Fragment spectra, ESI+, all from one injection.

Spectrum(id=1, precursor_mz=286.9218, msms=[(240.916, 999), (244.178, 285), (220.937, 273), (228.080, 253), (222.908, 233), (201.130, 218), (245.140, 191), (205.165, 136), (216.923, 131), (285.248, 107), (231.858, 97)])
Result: Likely inorganic or metal-containing ion. A better scan would help confirm this. Elutes at 596 s.

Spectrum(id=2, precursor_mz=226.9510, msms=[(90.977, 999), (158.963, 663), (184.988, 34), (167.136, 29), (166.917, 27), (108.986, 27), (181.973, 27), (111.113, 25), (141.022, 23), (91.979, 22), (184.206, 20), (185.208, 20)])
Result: Likely salt cluster ion: C3HO4F3Na3+. Elutes at 597 s.

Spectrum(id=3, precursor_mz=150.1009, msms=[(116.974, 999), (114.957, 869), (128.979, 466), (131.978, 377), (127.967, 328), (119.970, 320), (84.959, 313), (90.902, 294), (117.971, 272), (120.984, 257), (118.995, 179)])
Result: Best ion formula, uncertain: C8H12N3+. A better scan would help confirm this. Some main peaks are unassigned, so the spectrum may be mixed. Elutes at 598 s.

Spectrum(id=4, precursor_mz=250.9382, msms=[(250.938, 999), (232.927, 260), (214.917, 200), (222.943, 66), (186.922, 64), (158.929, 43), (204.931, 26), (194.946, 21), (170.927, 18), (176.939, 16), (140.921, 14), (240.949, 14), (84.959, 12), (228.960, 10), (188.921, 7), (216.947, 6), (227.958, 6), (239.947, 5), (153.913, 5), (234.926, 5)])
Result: Likely inorganic or metal-containing ion. Elutes at 599 s.

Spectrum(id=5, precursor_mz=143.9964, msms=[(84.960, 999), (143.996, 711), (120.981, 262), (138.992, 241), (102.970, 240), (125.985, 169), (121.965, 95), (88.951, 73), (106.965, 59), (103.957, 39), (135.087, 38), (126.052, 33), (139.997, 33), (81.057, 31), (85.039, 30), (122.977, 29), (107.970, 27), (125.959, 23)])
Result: Likely inorganic or metal-containing ion. Elutes at 599 s.

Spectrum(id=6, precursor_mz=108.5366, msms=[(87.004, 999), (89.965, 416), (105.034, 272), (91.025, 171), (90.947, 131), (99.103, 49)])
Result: Likely inorganic or metal-containing ion. A better scan would help confirm this. Elutes at 600 s.

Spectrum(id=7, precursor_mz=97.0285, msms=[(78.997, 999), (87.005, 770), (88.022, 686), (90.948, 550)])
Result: Best ion formula, uncertain: C5H5O2+. A better scan would help confirm this. Elutes at 601 s.

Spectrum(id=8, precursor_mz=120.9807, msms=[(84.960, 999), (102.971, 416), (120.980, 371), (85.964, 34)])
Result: Likely inorganic or metal-containing ion. Elutes at 601 s.

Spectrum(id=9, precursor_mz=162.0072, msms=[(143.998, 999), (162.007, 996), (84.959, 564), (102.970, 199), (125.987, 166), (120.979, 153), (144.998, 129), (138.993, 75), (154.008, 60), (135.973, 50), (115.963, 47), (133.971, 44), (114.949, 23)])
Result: Likely inorganic or metal-containing ion. Elutes at 601 s.

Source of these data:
Species: Homo sapiens
Mass spectrometer: maXis
Material: facial skin swab
Extract: ethanol-water 1:1
Clinical group: healthy
Method: C18 reverse phase, ESI positive, maXis
Project: Shiseido skin samples
